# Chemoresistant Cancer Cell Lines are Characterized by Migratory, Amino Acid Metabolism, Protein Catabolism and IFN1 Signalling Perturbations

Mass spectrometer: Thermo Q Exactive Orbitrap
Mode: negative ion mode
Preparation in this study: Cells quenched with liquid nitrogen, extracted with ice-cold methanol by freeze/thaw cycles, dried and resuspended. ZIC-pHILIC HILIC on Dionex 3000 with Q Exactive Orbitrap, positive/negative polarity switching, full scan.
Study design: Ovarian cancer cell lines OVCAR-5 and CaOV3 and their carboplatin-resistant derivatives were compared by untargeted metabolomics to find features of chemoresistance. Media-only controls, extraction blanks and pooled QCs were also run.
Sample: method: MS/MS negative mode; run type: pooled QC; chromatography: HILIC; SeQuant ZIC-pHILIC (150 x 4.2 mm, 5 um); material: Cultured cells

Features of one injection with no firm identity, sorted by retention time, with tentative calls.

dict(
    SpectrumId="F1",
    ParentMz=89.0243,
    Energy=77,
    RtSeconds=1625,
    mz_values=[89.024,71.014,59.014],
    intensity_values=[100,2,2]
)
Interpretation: [M-H]- of C3H6O3; a weak lead is Glyceraldehyde, O=CC(O)CO or something close to it.
Candidates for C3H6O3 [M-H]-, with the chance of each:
  Lactic acid, CC(O)C(=O)O: 30%
  Glyceraldehyde, O=CC(O)CO: 23%
  other: 47%
Peak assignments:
  89.024 C3H5O3- precursor
  71.014 C3H3O2-
  59.014 C2H3O2-

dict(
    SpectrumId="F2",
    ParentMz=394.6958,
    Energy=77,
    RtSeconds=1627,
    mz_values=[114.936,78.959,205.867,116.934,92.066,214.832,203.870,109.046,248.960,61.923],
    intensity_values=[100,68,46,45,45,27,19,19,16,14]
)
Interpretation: Likely inorganic or metal-containing ion.

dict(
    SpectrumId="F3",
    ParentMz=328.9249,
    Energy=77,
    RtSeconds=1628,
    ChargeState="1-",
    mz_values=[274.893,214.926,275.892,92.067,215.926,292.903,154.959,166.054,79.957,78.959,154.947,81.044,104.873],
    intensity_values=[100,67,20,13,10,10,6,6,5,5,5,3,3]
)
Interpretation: Likely inorganic or metal-containing ion.

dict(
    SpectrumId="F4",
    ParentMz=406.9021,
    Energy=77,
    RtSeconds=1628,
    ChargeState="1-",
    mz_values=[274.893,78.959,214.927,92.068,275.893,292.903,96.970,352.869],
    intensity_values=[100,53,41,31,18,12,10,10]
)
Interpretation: Likely inorganic or metal-containing ion.

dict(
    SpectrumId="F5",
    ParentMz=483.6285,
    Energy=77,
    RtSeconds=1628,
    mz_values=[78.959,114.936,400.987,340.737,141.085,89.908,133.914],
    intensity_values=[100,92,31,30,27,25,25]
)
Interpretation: Likely inorganic or metal-containing ion.

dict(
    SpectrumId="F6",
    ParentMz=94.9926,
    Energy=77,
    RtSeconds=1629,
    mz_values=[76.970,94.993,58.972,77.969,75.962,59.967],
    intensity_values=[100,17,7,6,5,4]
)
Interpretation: Likely inorganic or metal-containing ion. The spectrum may be mixed.

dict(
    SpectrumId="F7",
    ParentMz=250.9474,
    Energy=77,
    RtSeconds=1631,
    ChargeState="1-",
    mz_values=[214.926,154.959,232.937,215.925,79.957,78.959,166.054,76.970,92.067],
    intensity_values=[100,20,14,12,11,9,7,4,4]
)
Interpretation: Likely inorganic or metal-containing ion.

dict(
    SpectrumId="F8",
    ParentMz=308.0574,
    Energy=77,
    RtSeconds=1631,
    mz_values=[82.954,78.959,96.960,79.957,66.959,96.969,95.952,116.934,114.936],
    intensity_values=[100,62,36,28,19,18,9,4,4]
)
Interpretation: Likely inorganic or metal-containing ion.

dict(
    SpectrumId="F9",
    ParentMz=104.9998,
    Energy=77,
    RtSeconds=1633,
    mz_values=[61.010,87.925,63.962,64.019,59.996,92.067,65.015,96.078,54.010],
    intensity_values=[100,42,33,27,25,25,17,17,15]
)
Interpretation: Neutral losses: CO2 to 61.010. No confident formula. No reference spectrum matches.

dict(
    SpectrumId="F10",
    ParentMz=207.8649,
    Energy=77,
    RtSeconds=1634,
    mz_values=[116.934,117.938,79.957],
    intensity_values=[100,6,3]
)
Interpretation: Likely inorganic or metal-containing ion.

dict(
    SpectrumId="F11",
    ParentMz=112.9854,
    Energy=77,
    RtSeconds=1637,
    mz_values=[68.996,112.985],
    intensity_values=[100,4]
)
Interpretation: Tentatively Trifluoroacetic acid, O=C(O)C(F)(F)F (C2HF3O2, [M-H]-). Likely class: Carboxylic acids and derivatives.
Candidates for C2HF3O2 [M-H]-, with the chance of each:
  Trifluoroacetic acid, O=C(O)C(F)(F)F: 63%
  2,2-difluoro-2-hydroxyacetyl fluoride, O=C(F)C(O)(F)F: 6%
  3,3,4-trifluorodioxetane, FC1OOC1(F)F: 4%
  other: 27%
Peak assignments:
  112.985 C2F3O2- precursor
  68.996 CF3-

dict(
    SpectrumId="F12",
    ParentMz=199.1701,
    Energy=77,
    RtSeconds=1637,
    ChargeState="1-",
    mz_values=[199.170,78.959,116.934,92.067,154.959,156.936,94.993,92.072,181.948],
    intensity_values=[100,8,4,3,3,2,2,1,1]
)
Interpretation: Composition C12H23O2-; not identified further.

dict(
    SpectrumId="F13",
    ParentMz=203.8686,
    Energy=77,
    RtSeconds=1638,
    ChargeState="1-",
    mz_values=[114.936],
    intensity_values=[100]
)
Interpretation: Likely inorganic or metal-containing ion.

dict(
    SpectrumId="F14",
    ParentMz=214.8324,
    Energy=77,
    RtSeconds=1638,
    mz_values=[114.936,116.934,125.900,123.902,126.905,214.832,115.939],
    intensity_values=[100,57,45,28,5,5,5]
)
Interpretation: Likely inorganic or metal-containing ion.

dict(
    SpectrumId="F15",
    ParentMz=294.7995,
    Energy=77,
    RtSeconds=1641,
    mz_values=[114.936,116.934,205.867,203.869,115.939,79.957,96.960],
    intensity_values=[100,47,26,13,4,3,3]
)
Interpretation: Likely inorganic or metal-containing ion.
